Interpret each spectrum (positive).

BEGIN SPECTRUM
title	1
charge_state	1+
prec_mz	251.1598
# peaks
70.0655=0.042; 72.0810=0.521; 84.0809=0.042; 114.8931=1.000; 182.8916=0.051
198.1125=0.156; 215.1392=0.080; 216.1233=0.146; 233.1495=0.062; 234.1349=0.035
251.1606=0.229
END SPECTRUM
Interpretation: C10H23N2O5+; most likely C10H22N2O5 as [M+H]+. No structure assigned. Retention 0.2 min.

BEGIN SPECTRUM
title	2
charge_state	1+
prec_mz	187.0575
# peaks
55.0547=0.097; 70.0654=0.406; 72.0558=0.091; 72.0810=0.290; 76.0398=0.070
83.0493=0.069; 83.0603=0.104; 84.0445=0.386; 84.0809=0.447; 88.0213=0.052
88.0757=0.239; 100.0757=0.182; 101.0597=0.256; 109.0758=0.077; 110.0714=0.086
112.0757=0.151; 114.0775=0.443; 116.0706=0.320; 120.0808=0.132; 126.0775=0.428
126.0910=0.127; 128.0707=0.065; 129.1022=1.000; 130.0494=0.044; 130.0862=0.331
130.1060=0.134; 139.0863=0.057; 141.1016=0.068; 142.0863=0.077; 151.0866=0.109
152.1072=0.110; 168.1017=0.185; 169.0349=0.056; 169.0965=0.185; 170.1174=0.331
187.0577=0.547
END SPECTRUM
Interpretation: Low-mass fragments fit 110.0714 C5H8N3+, 101.0597 C5H9O2+, 84.0445 C4H6NO+, 83.0603 C4H7N2+, 72.0558 C2H6N3+, 55.0547 C4H7+. Commonly read as 84.0445 (glutamate or glutamine fragment), though other structures fit. No formula scored well. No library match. Retention 0.3 min.

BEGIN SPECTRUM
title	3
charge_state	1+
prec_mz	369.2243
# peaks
60.0561=0.031; 70.0654=0.703 C4H8N+; 71.0686=0.023; 98.0600=0.093 C5H8NO+; 112.0868=0.355 C5H10N3+
115.0867=0.041 C5H11N2O+; 116.0705=0.138 C5H10NO2+; 126.0549=0.068 C6H8NO2+; 140.0818=0.075 C6H10N3O+; 151.1229=0.025
157.1084=0.364 C6H13N4O+; 167.1178=0.046 C9H15N2O+; 175.1189=0.050 C6H15N4O2+; 192.1127=0.026; 194.1286=0.033 C10H16N3O+
195.1128=0.152 C10H15N2O2+; 209.1398=0.078 C10H17N4O+; 213.1233=0.506 C10H17N2O3+; 214.1264=0.028; 237.1349=0.060 C11H17N4O2+
248.1750=0.025; 254.1610=0.289 C11H20N5O2+; 255.1429=0.045; 272.1715=0.088 C11H22N5O3+; 290.1983=0.021
307.2234=0.027; 310.1752=0.041 C15H24N3O4+; 333.2024=0.055 C16H25N6O2+; 351.2135=0.087 C16H27N6O3+; 352.1967=0.098 C16H26N5O4+
369.2244=1.000 C16H29N6O4+ (precursor)
END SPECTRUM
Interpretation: Likely H-arg-pro-pro-oh sulfate salt, NC(N)=NCCCC(N)C(=O)N1CCCC1C(=O)N1CCCC1C(=O)O or a close isomer (C16H28N6O4, [M+H]+). Class: Polypeptides. Confidence 0.76. Retention 0.3 min.
Possible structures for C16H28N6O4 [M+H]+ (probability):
  H-arg-pro-pro-oh sulfate salt, NC(N)=NCCCC(N)C(=O)N1CCCC1C(=O)N1CCCC1C(=O)O (0.76)
  something else (0.24)

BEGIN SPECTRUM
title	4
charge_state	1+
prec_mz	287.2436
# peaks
96.9218=0.045; 100.0756=1.000 C5H10NO+; 171.1491=0.891 C9H19N2O+; 172.1529=0.041; 269.2334=0.045 C14H29N4O+
287.2437=0.185 C14H31N4O2+ (precursor)
END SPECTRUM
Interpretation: Likely N1,N12-Diacetylspermine, CC(=O)NCCCNCCCCNCCCNC(C)=O (C14H30N4O2, [M+H]+). Class: Carboximidic acids and derivatives. Confidence 0.73. Retention 0.3 min.
Possible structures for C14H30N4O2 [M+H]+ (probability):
  N1,N12-Diacetylspermine, CC(=O)NCCCNCCCCNCCCNC(C)=O (0.73)
  something else (0.27)

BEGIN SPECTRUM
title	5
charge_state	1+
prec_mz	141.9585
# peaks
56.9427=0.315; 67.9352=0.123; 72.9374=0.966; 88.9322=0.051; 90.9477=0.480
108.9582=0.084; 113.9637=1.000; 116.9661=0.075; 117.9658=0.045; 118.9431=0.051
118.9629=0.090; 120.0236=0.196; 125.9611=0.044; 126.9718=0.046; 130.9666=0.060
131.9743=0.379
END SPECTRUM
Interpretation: Likely inorganic or metal-containing ion. Confidence 0.80. Retention 0.1 min.

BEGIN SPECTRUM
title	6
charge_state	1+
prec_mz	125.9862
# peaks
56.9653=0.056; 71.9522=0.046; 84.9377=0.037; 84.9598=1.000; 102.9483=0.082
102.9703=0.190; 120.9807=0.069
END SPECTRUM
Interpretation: Probably not a sample metabolite as such: calcium adduct ion, CaC3H4NO2+. Confidence 0.65. Retention 0.1 min.

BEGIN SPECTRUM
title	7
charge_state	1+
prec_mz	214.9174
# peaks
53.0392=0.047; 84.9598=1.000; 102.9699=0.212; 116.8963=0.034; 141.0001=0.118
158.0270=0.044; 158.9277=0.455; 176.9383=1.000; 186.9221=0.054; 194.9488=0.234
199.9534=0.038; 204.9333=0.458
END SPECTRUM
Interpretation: Likely inorganic or metal-containing ion. Confidence 0.80. Retention 0.1 min.

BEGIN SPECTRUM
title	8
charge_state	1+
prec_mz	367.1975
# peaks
70.0654=0.904 C4H8N+; 98.0600=0.105 C5H8NO+; 116.0705=0.067 C5H10NO2+; 126.0549=0.128 C6H8NO2+; 127.0865=1.000 C6H11N2O+
155.0815=0.770 C7H11N2O2+; 173.0920=0.188 C7H13N2O3+; 195.1125=0.066 C10H15N2O2+; 213.1232=0.537 C10H17N2O3+; 214.1265=0.035
252.1340=0.174 C12H18N3O3+; 270.1445=0.160 C12H20N3O4+; 367.1974=0.140 C17H27N4O5+ (precursor)
END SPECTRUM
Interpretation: Tentatively NCC(=O)N1CCCC1C(=O)N1CCCC1C(=O)N1CCCC1C(=O)O or a related isomer (C17H26N4O5, [M+H]+). Class: Polypeptides. Confidence 0.65. Retention 0.4 min.
Possible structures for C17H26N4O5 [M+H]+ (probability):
  NCC(=O)N1CCCC1C(=O)N1CCCC1C(=O)N1CCCC1C(=O)O (0.65)
  something else (0.35)

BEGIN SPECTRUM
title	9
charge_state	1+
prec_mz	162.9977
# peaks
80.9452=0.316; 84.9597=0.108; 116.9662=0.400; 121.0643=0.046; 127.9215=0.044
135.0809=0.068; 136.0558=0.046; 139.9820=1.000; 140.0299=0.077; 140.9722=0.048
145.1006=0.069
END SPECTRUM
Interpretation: Likely inorganic or metal-containing ion. Confidence 0.80. Retention 0.1 min.

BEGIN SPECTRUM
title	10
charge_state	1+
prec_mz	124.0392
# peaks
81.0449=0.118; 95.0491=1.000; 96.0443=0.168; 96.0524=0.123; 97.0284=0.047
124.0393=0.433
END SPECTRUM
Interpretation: The ion is C6H6NO2+. Some main peaks are unassigned, so the spectrum may be mixed. Retention 0.3 min.

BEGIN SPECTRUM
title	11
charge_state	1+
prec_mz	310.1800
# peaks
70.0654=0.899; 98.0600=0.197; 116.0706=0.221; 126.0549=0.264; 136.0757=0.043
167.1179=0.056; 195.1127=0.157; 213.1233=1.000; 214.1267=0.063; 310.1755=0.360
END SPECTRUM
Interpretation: Low-mass fragments fit 126.0549 C6H8NO2+, 116.0706 C5H10NO2+, 98.0600 C5H8NO+, 70.0654 C4H8N+. Commonly read as 70.0654 (proline immonium), though other structures fit. No formula scored well. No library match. Retention 0.4 min.

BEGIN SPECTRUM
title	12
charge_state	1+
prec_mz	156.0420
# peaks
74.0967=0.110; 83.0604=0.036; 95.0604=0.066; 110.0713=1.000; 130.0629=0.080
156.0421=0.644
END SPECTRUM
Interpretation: Likely inorganic or metal-containing ion. A better scan would help confirm this. Confidence 0.78. Retention 0.2 min.

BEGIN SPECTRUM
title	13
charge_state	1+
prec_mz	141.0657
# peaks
81.0448=0.237 C4H5N2+; 95.0603=0.140 C5H7N2+; 123.0552=1.000 C6H7N2O+; 123.0914=0.088; 124.0587=0.043
141.0657=0.216 C6H9N2O2+ (precursor)
END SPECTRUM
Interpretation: [M+H]+ of C6H8N2O2; best candidate, uncertain: imidazole propionate, O=C(O)CCc1c[nH]cn1. Class: Azoles. Confidence 0.53. Retention 0.3 min.
Possible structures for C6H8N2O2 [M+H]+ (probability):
  imidazole propionate, O=C(O)CCc1c[nH]cn1 (0.53)
  2-(1,2-dihydropyrazin-2-yl)acetic acid, O=C(O)CC1C=NC=CN1 (0.05)
  something else (0.42)

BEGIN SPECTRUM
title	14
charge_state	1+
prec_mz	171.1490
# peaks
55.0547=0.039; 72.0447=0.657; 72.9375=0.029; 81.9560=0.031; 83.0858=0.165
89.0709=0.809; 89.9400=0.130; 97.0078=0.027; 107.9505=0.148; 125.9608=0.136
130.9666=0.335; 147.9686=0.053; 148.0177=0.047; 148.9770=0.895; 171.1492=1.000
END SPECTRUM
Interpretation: Best ion formula, uncertain: C9H19N2O+. Retention 0.1 min.

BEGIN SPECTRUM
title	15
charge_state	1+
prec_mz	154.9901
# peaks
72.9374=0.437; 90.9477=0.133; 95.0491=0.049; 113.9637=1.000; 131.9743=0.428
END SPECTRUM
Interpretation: Likely inorganic or metal-containing ion. Confidence 0.80. Retention 0.1 min.

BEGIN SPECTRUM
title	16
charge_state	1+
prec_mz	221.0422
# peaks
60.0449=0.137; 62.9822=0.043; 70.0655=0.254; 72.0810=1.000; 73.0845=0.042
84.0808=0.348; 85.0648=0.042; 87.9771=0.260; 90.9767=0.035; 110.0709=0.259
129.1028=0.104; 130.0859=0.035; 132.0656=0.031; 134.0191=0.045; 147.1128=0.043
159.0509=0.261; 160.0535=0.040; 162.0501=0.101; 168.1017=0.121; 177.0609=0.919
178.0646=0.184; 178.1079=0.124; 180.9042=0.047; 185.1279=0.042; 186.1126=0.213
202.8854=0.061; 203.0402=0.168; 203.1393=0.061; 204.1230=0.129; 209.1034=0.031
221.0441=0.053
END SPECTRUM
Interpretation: Low-mass fragments fit 110.0709 C5H8N3+, 72.0810 C4H10N+, 70.0655 C4H8N+, 60.0449 C2H6NO+. Commonly read as 110.0709 (histidine immonium), 70.0655 (proline immonium), though other structures fit. No formula scored well. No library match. Retention 0.3 min.

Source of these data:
Sample origin: Homo sapiens
MS platform: Q Exactive
Study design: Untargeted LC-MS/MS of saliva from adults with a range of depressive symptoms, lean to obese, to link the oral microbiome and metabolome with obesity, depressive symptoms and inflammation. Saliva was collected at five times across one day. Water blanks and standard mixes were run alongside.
Extract: 80% methanol
Time: 10:00 h
Material: saliva
Study: SEED - Saliva Dataset
